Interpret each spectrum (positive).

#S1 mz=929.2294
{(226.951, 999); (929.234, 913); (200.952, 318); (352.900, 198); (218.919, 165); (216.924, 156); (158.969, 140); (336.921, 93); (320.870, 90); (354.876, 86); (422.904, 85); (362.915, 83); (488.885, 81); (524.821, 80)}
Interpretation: Likely siloxane background ion. This scan alone may not settle the call. Eluted at 9.7 min.

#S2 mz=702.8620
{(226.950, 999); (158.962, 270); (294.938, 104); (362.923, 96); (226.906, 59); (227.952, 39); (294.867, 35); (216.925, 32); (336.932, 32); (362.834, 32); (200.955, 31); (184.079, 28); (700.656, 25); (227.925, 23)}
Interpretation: Likely salt cluster ion: C7H14O21P2Na9+. This scan alone may not settle the call. Eluted at 9.4 min.

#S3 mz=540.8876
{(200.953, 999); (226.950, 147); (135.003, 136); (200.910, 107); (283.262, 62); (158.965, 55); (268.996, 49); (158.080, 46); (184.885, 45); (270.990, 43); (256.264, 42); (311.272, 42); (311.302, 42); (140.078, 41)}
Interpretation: Likely inorganic or metal-containing ion. Eluted at 9.3 min.

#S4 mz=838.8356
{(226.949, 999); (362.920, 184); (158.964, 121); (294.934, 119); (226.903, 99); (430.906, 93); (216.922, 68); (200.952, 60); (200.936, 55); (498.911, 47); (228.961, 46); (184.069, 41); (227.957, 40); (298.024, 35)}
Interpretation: Likely salt cluster ion: C9H8O17F12P2Na7+. Eluted at 9.3 min.

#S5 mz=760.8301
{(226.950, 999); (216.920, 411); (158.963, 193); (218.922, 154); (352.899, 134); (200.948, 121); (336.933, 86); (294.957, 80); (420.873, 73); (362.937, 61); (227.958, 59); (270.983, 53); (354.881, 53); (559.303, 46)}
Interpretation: Likely salt cluster ion: C10H10O20ClNa12+. Eluted at 9.4 min.

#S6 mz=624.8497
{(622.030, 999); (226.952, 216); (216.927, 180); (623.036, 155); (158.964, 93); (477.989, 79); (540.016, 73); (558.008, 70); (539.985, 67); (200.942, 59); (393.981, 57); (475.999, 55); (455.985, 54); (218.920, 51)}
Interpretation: Likely inorganic or metal-containing ion. This scan alone may not settle the call. Eluted at 9.5 min.

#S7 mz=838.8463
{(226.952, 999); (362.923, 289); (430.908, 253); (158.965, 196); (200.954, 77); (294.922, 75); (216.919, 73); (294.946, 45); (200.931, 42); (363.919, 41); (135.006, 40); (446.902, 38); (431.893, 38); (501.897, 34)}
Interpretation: Likely salt cluster ion: C12H8O20F6Na11+. Eluted at 9.5 min.

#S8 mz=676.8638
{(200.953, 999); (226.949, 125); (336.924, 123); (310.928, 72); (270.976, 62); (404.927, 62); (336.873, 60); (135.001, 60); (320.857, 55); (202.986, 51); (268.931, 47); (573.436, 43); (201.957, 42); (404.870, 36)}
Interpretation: Likely inorganic or metal-containing ion. Eluted at 9.1 min.

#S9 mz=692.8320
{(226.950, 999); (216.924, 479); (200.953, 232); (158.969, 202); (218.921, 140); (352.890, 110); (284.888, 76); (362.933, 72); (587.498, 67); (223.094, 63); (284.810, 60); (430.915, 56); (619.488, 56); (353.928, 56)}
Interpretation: Likely inorganic or metal-containing ion. Eluted at 9.3 min.

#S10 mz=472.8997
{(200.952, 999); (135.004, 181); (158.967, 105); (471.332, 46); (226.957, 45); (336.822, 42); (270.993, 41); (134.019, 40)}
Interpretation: Likely inorganic or metal-containing ion. Eluted at 9.4 min.

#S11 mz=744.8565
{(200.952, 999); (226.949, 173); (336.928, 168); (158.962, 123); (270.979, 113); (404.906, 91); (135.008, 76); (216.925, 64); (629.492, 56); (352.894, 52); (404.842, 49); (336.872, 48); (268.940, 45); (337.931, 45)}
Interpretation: Likely salt cluster ion: C8H13O22PNa11+. Eluted at 9.3 min.

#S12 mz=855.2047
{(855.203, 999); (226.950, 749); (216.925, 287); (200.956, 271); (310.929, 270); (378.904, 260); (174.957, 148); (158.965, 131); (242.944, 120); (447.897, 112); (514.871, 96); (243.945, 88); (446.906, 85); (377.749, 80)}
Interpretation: Ion formula probably C42H40NaO18+. This scan alone may not settle the call. Some main peaks are unassigned, so the spectrum may be mixed. Eluted at 9.3 min.

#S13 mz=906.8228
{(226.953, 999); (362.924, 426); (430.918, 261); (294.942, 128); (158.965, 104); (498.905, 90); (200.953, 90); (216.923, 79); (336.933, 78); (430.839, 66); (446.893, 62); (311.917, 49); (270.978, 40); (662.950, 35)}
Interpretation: Likely salt cluster ion: C13H13O26Na14+. Eluted at 9.6 min.

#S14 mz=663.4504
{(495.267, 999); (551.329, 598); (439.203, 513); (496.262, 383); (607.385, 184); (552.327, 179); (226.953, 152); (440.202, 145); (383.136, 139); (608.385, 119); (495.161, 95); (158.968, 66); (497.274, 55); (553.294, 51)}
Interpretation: [M+H]+ of C42H63O4P, probably Tris(2,4-di-tert-butylphenyl)phosphate, CC(C)(C)c1ccc(OP(=O)(Oc2ccc(C(C)(C)C)cc2C(C)(C)C)Oc2ccc(C(C)(C)C)cc2C(C)(C)C)c(C(C)(C)C)c1. Class: Organic phosphoric acids and derivatives. Eluted at 9.8 min.
Chance of each structure for C42H63O4P [M+H]+: 82% Tris(2,4-di-tert-butylphenyl)phosphate, CC(C)(C)c1ccc(OP(=O)(Oc2ccc(C(C)(C)C)cc2C(C)(C)C)Oc2ccc(C(C)(C)C)cc2C(C)(C)C)c(C(C)(C)C)c1; 18% something else
Peaks: m/z 439.203 C26H32O4P+; m/z 495.267 C30H40O4P+; m/z 551.329 C34H48O4P+

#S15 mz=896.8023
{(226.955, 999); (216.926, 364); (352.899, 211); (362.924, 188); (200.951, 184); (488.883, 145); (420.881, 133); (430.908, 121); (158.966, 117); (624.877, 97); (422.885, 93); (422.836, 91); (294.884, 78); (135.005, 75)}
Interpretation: Likely salt cluster ion: C12H12O24ClNa14+. This scan alone may not settle the call. Eluted at 9.6 min.

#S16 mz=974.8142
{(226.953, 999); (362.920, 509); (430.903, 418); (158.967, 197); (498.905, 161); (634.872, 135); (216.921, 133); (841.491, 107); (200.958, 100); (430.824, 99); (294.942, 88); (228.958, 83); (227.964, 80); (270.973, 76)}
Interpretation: Ion formula probably C63H108NO6+. Some main peaks are unassigned, so the spectrum may be mixed. Eluted at 9.8 min.

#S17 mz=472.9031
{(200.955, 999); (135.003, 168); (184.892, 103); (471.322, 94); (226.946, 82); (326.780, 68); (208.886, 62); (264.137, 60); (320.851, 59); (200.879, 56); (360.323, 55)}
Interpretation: Likely inorganic or metal-containing ion. This scan alone may not settle the call. Eluted at 9.0 min.

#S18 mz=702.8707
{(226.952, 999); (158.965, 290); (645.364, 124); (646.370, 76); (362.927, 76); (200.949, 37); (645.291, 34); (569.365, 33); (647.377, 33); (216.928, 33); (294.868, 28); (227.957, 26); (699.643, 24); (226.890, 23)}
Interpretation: Likely salt cluster ion: C10O10F15Na6+. Eluted at 9.5 min.

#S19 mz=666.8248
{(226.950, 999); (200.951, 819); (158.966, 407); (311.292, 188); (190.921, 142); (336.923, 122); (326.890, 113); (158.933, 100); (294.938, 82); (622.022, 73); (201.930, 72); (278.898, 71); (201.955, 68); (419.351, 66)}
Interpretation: Likely inorganic or metal-containing ion. Eluted at 9.4 min.

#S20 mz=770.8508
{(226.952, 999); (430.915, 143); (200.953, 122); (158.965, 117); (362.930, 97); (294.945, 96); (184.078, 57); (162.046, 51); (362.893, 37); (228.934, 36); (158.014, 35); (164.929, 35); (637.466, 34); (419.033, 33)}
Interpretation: Likely salt cluster ion: C11H7O18F6Na10+. Eluted at 9.1 min.

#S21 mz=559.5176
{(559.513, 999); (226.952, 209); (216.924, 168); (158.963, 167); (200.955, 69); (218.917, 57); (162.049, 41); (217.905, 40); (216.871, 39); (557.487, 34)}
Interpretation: Likely inorganic or metal-containing ion. Eluted at 9.9 min.

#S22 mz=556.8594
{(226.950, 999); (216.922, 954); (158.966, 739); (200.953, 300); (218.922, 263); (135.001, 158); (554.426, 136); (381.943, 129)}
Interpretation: Likely inorganic or metal-containing ion. Eluted at 9.8 min.

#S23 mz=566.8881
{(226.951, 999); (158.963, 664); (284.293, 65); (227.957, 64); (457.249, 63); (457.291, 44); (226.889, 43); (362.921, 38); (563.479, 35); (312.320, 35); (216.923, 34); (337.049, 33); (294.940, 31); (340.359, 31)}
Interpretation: Likely inorganic or metal-containing ion. Eluted at 9.4 min.

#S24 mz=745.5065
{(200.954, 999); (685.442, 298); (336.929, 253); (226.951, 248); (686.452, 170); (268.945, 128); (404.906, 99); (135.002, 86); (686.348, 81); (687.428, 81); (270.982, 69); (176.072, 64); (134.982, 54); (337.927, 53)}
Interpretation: Ion formula probably C39H74N2O9P+. This scan alone may not settle the call. Eluted at 9.8 min.
Peaks: m/z 176.072 C10H10NO2+; m/z 685.442 C37H66O9P+; m/z 687.428 C35H64N2O9P+

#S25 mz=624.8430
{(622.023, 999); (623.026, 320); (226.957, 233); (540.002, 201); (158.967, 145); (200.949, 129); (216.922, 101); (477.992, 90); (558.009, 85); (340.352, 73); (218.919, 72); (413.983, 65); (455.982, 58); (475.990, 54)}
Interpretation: Likely inorganic or metal-containing ion. This scan alone may not settle the call. Eluted at 9.3 min.

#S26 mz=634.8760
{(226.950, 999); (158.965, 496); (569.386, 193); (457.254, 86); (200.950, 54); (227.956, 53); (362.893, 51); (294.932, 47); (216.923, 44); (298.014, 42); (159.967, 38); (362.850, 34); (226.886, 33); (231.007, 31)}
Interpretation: Likely inorganic or metal-containing ion. Eluted at 9.4 min.

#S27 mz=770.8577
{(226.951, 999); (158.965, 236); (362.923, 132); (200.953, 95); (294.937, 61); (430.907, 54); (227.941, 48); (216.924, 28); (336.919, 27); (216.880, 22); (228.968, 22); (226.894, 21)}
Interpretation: Likely salt cluster ion: C11H7O18F6Na10+. Eluted at 9.6 min.

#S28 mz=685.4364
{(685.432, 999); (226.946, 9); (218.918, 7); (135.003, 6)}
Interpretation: The ion is C42H63NaO4P+. Another ion of the same compound would help confirm this. Eluted at 9.8 min.

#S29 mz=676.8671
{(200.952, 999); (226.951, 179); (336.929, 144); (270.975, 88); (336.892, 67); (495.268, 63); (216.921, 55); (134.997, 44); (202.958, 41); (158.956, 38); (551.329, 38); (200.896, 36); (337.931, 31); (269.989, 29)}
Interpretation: Likely inorganic or metal-containing ion. Eluted at 9.9 min.

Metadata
Source given for the study: animalia
Mass spectrometer: maXis
Preparation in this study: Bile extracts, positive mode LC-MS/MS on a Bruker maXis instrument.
Material: bile
Method: positive mode LC-MS/MS, maXis
Data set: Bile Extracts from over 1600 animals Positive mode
